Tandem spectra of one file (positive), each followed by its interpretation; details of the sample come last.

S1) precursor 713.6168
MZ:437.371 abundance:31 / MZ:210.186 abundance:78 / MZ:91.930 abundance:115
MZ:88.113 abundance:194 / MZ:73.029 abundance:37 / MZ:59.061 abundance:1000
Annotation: By mass alone: 88.113 C5H14N+, 59.061 C2H7N2+. Candidate ion formulas, none certain: C45H81N2O4+ (79% of fragment height). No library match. tR 440 s.

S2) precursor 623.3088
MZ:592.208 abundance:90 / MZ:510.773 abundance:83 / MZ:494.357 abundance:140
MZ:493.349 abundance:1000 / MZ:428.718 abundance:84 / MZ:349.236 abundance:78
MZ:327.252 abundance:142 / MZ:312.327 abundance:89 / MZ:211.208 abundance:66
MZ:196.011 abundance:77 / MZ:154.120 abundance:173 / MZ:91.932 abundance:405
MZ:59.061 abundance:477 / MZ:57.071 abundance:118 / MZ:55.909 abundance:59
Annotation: By mass alone: 59.061 C2H7N2+, 57.071 C4H9+. Formula: undetermined. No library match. tR 521 s.

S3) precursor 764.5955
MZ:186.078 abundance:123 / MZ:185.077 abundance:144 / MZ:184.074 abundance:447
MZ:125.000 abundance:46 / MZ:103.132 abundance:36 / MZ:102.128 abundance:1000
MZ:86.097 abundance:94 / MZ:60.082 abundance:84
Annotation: By mass alone: 102.128 C6H16N+, 86.097 C5H12N+, 60.082 C3H10N+. Formula: undetermined. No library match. tR 785 s.

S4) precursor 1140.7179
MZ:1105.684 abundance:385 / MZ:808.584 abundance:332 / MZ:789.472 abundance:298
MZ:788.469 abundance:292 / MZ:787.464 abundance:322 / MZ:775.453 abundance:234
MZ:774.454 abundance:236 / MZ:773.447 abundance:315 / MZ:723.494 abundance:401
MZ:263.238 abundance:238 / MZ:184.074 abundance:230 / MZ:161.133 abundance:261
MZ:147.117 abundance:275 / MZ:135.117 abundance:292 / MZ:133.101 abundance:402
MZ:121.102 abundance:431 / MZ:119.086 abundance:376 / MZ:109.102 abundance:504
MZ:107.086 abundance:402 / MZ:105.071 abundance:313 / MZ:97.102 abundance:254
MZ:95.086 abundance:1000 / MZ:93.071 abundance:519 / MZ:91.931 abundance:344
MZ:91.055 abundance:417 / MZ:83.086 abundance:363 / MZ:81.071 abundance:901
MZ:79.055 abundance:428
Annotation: Neutral losses: H2O + NH3 to 1105.684. By mass alone: 161.133 C12H17+, 147.117 C11H15+, 135.117 C10H15+, 133.101 C10H13+, 121.102 C9H13+, 119.086 C9H11+, 109.102 C8H13+, 107.086 C8H11+, 105.071 C8H9+, 97.102 C7H13+, 95.086 C7H11+, 93.071 C7H9+, 91.055 C7H7+, 83.086 C6H11+, 81.071 C6H9+, 79.055 C6H7+. Possible markers: 91.055 (benzyl or tropylium). Formula: undetermined. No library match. tR 790 s.

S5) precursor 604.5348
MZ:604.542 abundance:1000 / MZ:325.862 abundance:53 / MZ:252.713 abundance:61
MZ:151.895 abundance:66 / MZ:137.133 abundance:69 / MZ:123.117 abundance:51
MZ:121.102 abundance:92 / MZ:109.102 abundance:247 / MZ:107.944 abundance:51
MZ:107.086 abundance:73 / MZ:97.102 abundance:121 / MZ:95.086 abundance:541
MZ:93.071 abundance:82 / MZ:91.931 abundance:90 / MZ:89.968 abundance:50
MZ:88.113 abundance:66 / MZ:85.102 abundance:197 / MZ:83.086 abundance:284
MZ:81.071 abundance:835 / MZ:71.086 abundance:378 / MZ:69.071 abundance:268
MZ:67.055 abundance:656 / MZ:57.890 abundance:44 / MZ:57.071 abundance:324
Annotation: By mass alone: 137.133 C10H17+, 121.102 C9H13+, 109.102 C8H13+, 107.086 C8H11+, 97.102 C7H13+, 95.086 C7H11+, 93.071 C7H9+, 88.113 C5H14N+, 85.102 C6H13+, 83.086 C6H11+, 81.071 C6H9+, 71.086 C5H11+, 69.071 C5H9+, 67.055 C5H7+, 57.071 C4H9+. Candidate ion formulas, none certain: C35H74NO4S+ (88% of fragment height). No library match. tR 791 s.

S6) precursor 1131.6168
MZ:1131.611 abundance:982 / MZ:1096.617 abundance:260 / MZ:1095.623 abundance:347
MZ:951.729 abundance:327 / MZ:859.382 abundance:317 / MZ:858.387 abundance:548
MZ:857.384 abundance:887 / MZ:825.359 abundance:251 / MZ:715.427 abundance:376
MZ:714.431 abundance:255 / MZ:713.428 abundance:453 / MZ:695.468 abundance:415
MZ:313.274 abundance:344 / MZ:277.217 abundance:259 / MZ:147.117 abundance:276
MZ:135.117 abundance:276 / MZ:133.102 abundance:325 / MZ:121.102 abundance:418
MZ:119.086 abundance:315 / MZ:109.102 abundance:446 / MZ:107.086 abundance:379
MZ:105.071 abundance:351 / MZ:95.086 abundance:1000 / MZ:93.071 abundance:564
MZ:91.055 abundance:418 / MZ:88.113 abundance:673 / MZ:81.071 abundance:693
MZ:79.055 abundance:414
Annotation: By mass alone: 147.117 C11H15+, 135.117 C10H15+, 133.102 C10H13+, 121.102 C9H13+, 119.086 C9H11+, 109.102 C8H13+, 107.086 C8H11+, 105.071 C8H9+, 95.086 C7H11+, 93.071 C7H9+, 91.055 C7H7+, 88.113 C5H14N+, 81.071 C6H9+, 79.055 C6H7+. Possible markers: 91.055 (benzyl or tropylium). Formula: undetermined. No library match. tR 846 s.

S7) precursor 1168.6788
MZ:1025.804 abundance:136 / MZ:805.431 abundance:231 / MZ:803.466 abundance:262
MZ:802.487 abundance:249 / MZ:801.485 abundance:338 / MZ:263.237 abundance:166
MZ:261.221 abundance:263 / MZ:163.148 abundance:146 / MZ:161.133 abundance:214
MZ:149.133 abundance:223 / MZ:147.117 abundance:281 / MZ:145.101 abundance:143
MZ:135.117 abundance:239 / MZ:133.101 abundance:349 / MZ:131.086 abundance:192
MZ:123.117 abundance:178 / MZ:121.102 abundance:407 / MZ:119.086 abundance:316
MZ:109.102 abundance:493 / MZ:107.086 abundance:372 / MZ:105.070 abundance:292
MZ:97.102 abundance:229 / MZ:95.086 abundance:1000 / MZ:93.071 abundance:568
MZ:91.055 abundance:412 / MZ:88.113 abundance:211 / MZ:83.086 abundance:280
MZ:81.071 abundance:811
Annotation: By mass alone: 149.133 C11H17+, 147.117 C11H15+, 145.101 C11H13+, 135.117 C10H15+, 133.101 C10H13+, 131.086 C10H11+, 123.117 C9H15+, 121.102 C9H13+, 119.086 C9H11+, 109.102 C8H13+, 107.086 C8H11+, 105.070 C8H9+, 97.102 C7H13+, 95.086 C7H11+, 93.071 C7H9+, 91.055 C7H7+, 88.113 C5H14N+, 83.086 C6H11+, 81.071 C6H9+. Possible markers: 91.055 (benzyl or tropylium). Formula: undetermined. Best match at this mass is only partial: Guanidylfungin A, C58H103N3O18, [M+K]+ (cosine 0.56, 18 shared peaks). tR 856 s.

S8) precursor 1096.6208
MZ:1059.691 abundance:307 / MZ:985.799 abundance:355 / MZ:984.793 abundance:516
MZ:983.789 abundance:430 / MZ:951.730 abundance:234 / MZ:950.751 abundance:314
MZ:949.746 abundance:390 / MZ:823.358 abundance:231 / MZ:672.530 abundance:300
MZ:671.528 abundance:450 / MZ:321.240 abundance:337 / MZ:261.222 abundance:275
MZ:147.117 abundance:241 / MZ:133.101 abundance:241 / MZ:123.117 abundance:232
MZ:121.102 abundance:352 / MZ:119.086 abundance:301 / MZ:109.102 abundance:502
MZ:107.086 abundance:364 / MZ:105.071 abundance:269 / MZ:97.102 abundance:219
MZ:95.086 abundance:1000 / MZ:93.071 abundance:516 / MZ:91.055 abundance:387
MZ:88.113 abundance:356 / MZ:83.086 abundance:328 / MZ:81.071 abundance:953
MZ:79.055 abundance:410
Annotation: By mass alone: 123.117 C9H15+, 121.102 C9H13+, 119.086 C9H11+, 109.102 C8H13+, 107.086 C8H11+, 105.071 C8H9+, 97.102 C7H13+, 95.086 C7H11+, 93.071 C7H9+, 91.055 C7H7+, 88.113 C5H14N+, 83.086 C6H11+, 81.071 C6H9+, 79.055 C6H7+. Possible markers: 91.055 (benzyl or tropylium). Formula: undetermined. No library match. tR 857 s.

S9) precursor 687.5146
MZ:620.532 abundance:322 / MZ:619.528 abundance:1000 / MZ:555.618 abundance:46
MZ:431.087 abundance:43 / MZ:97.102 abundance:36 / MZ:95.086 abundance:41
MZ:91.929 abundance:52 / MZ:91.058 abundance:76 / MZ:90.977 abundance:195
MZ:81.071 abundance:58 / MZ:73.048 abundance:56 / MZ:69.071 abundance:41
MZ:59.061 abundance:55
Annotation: By mass alone: 81.071 C6H9+, 59.061 C2H7N2+. Formula: undetermined. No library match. tR 871 s.

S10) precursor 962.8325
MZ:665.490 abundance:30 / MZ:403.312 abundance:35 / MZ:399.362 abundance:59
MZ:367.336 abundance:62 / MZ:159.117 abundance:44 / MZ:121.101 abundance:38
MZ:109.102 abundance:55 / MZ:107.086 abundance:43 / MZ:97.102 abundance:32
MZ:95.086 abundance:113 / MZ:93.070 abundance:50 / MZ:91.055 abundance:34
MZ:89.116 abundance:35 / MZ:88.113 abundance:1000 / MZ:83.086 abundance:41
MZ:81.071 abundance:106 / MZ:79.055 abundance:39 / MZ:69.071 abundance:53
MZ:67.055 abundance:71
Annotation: By mass alone: 109.102 C8H13+, 95.086 C7H11+, 93.070 C7H9+, 88.113 C5H14N+, 81.071 C6H9+, 69.071 C5H9+, 67.055 C5H7+. Formula: undetermined. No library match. tR 925 s.

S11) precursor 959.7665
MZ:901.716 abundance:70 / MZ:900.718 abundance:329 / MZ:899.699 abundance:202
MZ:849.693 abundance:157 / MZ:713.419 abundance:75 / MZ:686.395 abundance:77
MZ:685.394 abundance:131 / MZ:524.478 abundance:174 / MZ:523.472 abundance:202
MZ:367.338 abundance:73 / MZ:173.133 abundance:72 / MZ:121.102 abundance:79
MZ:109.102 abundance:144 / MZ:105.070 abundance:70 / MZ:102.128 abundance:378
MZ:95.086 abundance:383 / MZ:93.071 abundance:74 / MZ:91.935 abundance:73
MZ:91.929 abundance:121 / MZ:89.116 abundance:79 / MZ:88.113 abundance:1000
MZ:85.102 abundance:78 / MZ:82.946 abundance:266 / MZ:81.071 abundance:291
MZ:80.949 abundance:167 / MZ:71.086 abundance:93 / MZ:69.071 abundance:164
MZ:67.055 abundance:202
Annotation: By mass alone: 121.102 C9H13+, 109.102 C8H13+, 105.070 C8H9+, 102.128 C6H16N+, 95.086 C7H11+, 93.071 C7H9+, 88.113 C5H14N+, 85.102 C6H13+, 81.071 C6H9+, 71.086 C5H11+, 69.071 C5H9+, 67.055 C5H7+. Formula: undetermined. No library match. tR 941 s.

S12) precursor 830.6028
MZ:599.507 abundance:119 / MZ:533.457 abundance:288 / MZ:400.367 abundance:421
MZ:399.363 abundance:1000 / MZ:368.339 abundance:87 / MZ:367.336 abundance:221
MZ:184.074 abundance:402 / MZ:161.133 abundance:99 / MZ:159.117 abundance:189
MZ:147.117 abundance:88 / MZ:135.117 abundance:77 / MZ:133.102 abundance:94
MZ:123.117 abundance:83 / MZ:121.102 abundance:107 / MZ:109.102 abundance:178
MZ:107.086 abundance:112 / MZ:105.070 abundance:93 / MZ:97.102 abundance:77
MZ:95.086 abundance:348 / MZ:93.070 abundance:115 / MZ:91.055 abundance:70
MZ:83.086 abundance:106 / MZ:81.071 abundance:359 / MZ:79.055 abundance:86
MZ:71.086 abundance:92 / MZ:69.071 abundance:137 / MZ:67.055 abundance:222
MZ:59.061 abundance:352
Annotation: By mass alone: 135.117 C10H15+, 133.102 C10H13+, 123.117 C9H15+, 121.102 C9H13+, 109.102 C8H13+, 107.086 C8H11+, 105.070 C8H9+, 97.102 C7H13+, 95.086 C7H11+, 93.070 C7H9+, 91.055 C7H7+, 83.086 C6H11+, 81.071 C6H9+, 79.055 C6H7+, 71.086 C5H11+, 69.071 C5H9+, 67.055 C5H7+, 59.061 C2H7N2+. Formula: undetermined. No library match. tR 941 s.

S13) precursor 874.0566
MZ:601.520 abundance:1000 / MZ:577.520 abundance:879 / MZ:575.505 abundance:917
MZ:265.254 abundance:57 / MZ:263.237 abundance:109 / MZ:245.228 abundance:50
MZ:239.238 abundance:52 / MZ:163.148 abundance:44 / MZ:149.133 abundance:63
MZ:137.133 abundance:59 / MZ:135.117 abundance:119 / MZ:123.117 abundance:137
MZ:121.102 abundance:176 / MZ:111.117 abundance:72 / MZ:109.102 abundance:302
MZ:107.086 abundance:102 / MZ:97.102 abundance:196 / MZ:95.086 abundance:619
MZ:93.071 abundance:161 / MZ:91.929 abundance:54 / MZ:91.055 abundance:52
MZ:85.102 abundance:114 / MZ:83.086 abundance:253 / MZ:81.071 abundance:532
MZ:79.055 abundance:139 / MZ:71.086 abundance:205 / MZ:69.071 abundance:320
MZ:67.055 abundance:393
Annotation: By mass alone: 149.133 C11H17+, 137.133 C10H17+, 135.117 C10H15+, 123.117 C9H15+, 121.102 C9H13+, 111.117 C8H15+, 109.102 C8H13+, 107.086 C8H11+, 97.102 C7H13+, 95.086 C7H11+, 93.071 C7H9+, 91.055 C7H7+, 85.102 C6H13+, 83.086 C6H11+, 81.071 C6H9+, 79.055 C6H7+, 71.086 C5H11+, 69.071 C5H9+, 67.055 C5H7+. Formula: undetermined. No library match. tR 994 s.

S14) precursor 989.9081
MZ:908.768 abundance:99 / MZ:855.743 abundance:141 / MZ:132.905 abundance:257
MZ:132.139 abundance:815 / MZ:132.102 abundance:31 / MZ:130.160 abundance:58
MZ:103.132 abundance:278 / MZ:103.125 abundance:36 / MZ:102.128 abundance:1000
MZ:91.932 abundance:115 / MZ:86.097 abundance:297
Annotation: By mass alone: 132.139 C7H18NO+, 130.160 C8H20N+, 102.128 C6H16N+, 86.097 C5H12N+. Possible markers: 86.097 (leucine or isoleucine immonium). Formula: undetermined. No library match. tR 1012 s.

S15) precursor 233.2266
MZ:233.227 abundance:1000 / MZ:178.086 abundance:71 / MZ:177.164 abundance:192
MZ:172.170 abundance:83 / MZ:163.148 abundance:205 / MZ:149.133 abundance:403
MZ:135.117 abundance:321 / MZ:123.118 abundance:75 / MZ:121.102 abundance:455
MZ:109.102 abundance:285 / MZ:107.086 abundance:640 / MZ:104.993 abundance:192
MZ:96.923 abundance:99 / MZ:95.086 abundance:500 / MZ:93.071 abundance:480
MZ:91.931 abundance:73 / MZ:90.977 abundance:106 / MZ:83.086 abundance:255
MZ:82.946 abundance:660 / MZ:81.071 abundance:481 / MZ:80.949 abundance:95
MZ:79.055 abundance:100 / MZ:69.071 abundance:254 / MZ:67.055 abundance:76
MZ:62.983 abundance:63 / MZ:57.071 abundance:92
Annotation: Ion formula C17H29+; adduct and structure open. (p = 1.00). tR 1046 s.
Structure candidates for C17H30O [M+H-H2O]+, most likely first: 11% heptadeca-7,9,12-trien-6-ol, CCCCC=CCC=CC=CC(O)CCCCC; 4% C=CCCCCCC(O)C=CC=CCCCCC (in silico); 85% other
Assigned peaks: 233.227 C17H29+ precursor; 177.164 C13H21+ (C4H8 lost); 163.148 C12H19+ (C5H10 lost); 149.133 C11H17+ (C6H12 lost); 135.117 C10H15+ (C7H14 lost); 123.118 C9H15+; 121.102 C9H13+; 109.102 C8H13+; 107.086 C8H11+; 95.086 C7H11+; 93.071 C7H9+; 83.086 C6H11+; 81.071 C6H9+; 79.055 C6H7+; 69.071 C5H9+; 67.055 C5H7+; 57.071 C4H9+

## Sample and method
Species: Homo sapiens
Instrument: Q-Exactive
Preparation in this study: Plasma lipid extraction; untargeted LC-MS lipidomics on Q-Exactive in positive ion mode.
Clinical group: early-stage lung cancer
Method: positive mode LC-MS, Q-Exactive
Material: plasma
Project: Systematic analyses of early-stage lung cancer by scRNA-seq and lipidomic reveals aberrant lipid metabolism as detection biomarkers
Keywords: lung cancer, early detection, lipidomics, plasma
